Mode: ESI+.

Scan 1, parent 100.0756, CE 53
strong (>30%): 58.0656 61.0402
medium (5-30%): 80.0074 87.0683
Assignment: The ion is C5H10NO+. Much of the strong signal is not assigned to this ion. Eluted at 0.4 min.

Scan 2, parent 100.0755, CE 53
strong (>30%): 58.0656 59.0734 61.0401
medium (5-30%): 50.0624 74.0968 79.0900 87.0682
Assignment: C5H10NO+; most likely C5H9NO as [M+H]+. No structure assigned. Much of the strong signal is not assigned to this ion. Eluted at 0.6 min.

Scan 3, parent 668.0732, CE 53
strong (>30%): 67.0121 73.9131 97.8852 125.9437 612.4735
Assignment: Reads as inorganic or metal-containing ion. This scan alone may not settle the call. Eluted at 0.7 min.

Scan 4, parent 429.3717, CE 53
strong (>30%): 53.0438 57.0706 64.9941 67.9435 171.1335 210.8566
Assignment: Best ion formula, uncertain: C29H49O2+. This scan alone may not settle the call. Much of the strong signal is not assigned to this ion. Eluted at 0.7 min.

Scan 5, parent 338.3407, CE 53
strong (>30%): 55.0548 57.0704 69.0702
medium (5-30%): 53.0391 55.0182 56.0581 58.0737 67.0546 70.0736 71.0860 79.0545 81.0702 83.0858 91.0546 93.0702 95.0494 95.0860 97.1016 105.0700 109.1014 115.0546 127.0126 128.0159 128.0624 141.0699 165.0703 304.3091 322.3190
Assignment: Best ion formula, uncertain: C22H44NO+. Eluted at 0.9 min.
Peak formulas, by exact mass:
- 53.0391 C4H5+
- 55.0182 C3H3O+
- 55.0548 C4H7+
- 57.0704 C4H9+
- 67.0546 C5H7+
- 69.0702 C5H9+
- 71.0860 C5H11+
- 79.0545 C6H7+
- 81.0702 C6H9+
- 83.0858 C6H11+
- 91.0546 C7H7+
- 93.0702 C7H9+
- 95.0494 C6H7O+
- 95.0860 C7H11+
- 97.1016 C7H13+
- 105.0700 C8H9+
- 109.1014 C8H13+

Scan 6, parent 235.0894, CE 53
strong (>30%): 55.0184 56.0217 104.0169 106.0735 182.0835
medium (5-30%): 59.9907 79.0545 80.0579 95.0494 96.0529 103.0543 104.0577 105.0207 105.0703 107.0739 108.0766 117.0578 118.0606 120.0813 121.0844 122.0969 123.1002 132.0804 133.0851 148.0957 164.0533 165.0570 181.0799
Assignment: Best ion formula, uncertain: C12H15N2OS+. Eluted at 0.9 min.
Peak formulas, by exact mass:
- 55.0184 C3H3O+
- 59.9907 CH2NS+
- 79.0545 C6H7+
- 95.0494 C6H7O+
- 103.0543 C8H7+
- 104.0169 C3H6NOS+
- 105.0703 C8H9+
- 107.0739 C7H9N+•
- 120.0813 C8H10N+
- 122.0969 C8H12N+
- 132.0804 C9H10N+
- 164.0533 C9H10NS+ loss of C3H5NO
- 181.0799 C9H13N2S+ loss of C3H2O
- 182.0835 C12H10N2+•
Structure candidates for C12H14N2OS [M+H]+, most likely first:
- 2-(2,6-dimethylphenyl)imino-1,3-thiazinan-4-one, Cc1cccc(C)c1N=C1NC(=O)CCS1 (0.39)
- 2-(2,4-dimethylphenyl)imino-1,3-thiazinan-4-one, Cc1ccc(N=C2NC(=O)CCS2)c(C)c1 (0.12)
- none of these (0.49)

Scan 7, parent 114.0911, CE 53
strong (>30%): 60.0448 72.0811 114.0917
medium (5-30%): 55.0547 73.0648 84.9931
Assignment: C6H12NO+; most likely C6H11NO as [M+H]+. No structure assigned. Eluted at 1.2 min.
Peak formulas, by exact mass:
- 55.0547 C4H7+ loss of C2H5NO
- 60.0448 C2H6NO+ loss of C4H6
- 72.0811 C4H10N+ loss of C2H2O
- 73.0648 C4H9O+ loss of C2H3N
- 114.0917 C6H12NO+ precursor
Structure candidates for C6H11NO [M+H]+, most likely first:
- 2,4,4-Trimethyl-2-oxazoline, CC1=NC(C)(C)CO1 (0.27)
- 2-methylidene-1,3-oxazepane, C=C1NCCCCO1 (0.04)
- none of these (0.69)

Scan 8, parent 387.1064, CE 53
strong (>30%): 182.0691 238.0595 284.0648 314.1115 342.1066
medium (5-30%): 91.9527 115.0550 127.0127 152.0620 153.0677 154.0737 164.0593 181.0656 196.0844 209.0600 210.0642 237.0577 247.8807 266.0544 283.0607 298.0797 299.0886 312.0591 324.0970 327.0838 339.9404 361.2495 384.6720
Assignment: The ion is C20H19O8+. This scan alone may not settle the call. Much of the strong signal is not assigned to this ion. Eluted at 1.5 min.

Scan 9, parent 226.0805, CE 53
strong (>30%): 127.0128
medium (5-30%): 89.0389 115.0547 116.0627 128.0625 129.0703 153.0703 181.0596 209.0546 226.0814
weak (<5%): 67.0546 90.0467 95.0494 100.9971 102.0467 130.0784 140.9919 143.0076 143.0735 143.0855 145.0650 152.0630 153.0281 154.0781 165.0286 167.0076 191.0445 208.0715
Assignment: The ion is C12H15ClNO+. What was isolated is the M+2 isotope of that ion. Eluted at 1.7 min.

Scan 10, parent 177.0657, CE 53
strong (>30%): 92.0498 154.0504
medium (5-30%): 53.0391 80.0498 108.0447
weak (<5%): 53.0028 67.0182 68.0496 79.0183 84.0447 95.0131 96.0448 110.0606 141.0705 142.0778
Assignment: C9H9N2O2+; most likely C9H8N2O2 as [M+H]+. No structure assigned. Much of the strong signal is not assigned to this ion. Eluted at 1.7 min.

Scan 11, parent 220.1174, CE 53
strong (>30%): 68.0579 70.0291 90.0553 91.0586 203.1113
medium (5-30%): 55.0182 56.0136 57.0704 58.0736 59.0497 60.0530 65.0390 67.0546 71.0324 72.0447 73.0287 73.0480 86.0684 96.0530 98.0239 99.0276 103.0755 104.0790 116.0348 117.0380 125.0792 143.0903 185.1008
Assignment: [M+H]+ of C9H17NO5, probably pantothenic acid, CC(C)(CO)C(O)C(=O)NCCC(=O)O. Eluted at 1.8 min.
Peak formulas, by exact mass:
- 55.0182 C3H3O+
- 56.0136 C2H2NO+
- 57.0704 C4H9+
- 59.0497 C3H7O+
- 65.0390 C5H5+
- 67.0546 C5H7+
- 70.0291 C3H4NO+
- 72.0447 C3H6NO+
- 73.0287 C3H5O2+
- 90.0553 C3H8NO2+
- 98.0239 C4H4NO2+
- 103.0755 C5H11O2+ (piece *C(O)C(C)(C)CO)
- 116.0348 C4H6NO3+ (piece *C(=O)NCCC(=O)O)
Structure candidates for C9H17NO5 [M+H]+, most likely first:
- pantothenic acid, CC(C)(CO)C(O)C(=O)NCCC(=O)O (0.79)
- 3-[(2,4-dihydroxy-4-methylpentanoyl)amino]propanoic acid, CC(C)(O)CC(O)C(=O)NCCC(=O)O (0.03)
- none of these (0.18)

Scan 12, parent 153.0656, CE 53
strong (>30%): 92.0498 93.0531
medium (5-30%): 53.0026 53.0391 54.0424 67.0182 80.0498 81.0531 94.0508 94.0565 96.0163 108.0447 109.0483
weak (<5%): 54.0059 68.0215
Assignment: [M+H]+ of C7H8N2O2, probably N1-Methyl-4-pyridone-3-carboxamide, Cn1ccc(=O)c(C(N)=O)c1. Much of the strong signal is not assigned to this ion. Eluted at 1.8 min.

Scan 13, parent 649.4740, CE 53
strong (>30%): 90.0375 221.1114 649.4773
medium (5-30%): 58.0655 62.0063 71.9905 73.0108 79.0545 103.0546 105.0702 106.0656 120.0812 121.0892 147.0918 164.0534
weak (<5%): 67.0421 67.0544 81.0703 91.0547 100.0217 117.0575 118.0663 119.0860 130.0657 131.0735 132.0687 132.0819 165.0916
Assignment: Not annotated. Eluted at 1.9 min.

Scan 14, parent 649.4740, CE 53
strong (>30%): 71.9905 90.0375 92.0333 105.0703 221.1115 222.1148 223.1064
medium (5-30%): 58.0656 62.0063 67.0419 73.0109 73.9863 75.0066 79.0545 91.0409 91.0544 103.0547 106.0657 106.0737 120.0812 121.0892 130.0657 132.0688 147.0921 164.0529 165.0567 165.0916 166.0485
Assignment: Not annotated. Eluted at 2.0 min.

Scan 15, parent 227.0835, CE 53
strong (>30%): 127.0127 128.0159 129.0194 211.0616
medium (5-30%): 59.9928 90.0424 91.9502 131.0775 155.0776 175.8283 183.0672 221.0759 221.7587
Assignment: Likely iron adduct ion: FeC9H19N2O+. This scan alone may not settle the call. Eluted at 2.2 min.

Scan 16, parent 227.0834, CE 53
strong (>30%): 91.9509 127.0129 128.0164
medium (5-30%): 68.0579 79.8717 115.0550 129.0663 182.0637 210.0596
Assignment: Likely iron adduct ion: FeC9H19N2O+. This scan alone may not settle the call. Eluted at 2.5 min.

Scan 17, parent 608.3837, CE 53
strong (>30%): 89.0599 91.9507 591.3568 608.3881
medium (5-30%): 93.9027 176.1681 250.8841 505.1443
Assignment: [M+NH4]+ of C26H54O14, probably HO-PEG13-OH, OCCOCCOCCOCCOCCOCCOCCOCCOCCOCCOCCOCCOCCO. Eluted at 2.5 min.

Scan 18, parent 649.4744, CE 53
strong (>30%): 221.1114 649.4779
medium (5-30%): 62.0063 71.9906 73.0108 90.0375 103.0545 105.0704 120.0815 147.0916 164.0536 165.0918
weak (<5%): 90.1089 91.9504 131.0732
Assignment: No annotation. Eluted at 2.6 min.

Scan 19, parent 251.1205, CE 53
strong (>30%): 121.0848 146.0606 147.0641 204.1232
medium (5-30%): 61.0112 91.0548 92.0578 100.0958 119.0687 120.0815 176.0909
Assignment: The ion is C13H19N2OS+. This scan alone may not settle the call. Much of the strong signal is not assigned to this ion. Eluted at 2.6 min.

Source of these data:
Sample origin: Rattus norvegicus
Instrument: Thermo Q Exactive Orbitrap
Time: 3 weeks treatment
Health: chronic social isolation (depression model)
Material: serum
Dose: 15 mg/kg/day
Treatment: fluoxetine
Sample: group: Chronic social isolation
Study: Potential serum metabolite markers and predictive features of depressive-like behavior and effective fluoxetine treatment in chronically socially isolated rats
